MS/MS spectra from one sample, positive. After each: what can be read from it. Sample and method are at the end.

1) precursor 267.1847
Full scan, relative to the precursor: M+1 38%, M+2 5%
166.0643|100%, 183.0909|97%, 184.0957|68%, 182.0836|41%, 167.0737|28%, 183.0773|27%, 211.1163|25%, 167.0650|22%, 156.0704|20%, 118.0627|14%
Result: C18H23N2+; most likely C18H22N2 as [M+H]+. No structure assigned. Retention 51 s. Collision energy 20.
Assigned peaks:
  m/z 166.0643 C12H8N+
  m/z 183.0909 C12H11N2+ (loss of C6H12)

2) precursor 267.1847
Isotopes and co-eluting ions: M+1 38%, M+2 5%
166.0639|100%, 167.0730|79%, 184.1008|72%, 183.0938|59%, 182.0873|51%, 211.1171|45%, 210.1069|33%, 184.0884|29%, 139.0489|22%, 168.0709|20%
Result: Composition C18H23N2+; not identified further. This scan alone may not settle the call. Much of the strong signal is not assigned to this ion. Retention 51 s. Collision energy 20.

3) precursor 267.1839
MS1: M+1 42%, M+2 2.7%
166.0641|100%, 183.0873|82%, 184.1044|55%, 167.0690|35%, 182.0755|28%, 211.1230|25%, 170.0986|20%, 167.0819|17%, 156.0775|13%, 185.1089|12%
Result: C18H23N2+; most likely C18H22N2 as [M+H]+. No structure assigned. Much of the strong signal is not assigned to this ion. Retention 52 s. Collision energy 20.

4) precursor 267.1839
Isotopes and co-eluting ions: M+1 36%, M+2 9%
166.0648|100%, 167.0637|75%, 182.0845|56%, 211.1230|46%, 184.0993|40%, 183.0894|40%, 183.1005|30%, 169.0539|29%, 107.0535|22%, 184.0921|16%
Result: Tentative composition C18H23N2+. Retention 52 s. Collision energy 20.
Assigned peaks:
  m/z 166.0648 C12H8N+
  m/z 211.1230 C14H15N2+ (loss of C4H8)

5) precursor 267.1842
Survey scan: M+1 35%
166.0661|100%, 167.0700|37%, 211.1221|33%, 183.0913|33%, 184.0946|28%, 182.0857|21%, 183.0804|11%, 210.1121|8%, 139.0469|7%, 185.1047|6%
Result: C18H23N2+; most likely C18H22N2 as [M+H]+. No structure assigned. This scan alone may not settle the call. Retention 51 s. Collision energy 20.
Assigned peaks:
  m/z 166.0661 C12H8N+
  m/z 183.0913 C12H11N2+ (loss of C6H12)
  m/z 211.1221 C14H15N2+ (loss of C4H8)

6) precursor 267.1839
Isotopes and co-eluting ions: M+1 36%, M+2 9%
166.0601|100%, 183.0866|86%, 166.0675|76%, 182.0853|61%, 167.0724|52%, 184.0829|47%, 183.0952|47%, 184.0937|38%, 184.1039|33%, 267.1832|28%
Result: Composition C18H23N2+; not identified further. This scan alone may not settle the call. Much of the strong signal is not assigned to this ion. Retention 52 s. Collision energy 20.

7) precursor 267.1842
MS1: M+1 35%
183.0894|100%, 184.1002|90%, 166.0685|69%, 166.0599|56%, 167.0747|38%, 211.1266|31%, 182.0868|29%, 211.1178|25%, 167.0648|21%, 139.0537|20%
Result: Composition C18H23N2+; not identified further. This scan alone may not settle the call. Much of the strong signal is not assigned to this ion. Retention 51 s. Collision energy 20.

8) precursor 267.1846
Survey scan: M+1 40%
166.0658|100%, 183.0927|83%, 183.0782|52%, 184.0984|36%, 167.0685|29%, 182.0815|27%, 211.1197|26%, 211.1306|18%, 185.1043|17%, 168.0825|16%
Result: C18H23N2+; most likely C18H22N2 as [M+H]+. No structure assigned. Retention 50 s. Collision energy 20.
Assigned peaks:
  m/z 166.0658 C12H8N+
  m/z 168.0825 C12H10N+ (loss of C6H13N)
  m/z 183.0927 C12H11N2+ (loss of C6H12)

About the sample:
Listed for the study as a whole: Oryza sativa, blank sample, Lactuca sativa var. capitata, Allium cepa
Mass spectrometer: Waters Xevo G2 Q-Tof
Sample metadata: organism: Momordica charantia var. pavel; growth med: soil (promix and vermiculite); cultivar: Hakujugemu; tissue: leaf, stem
Title: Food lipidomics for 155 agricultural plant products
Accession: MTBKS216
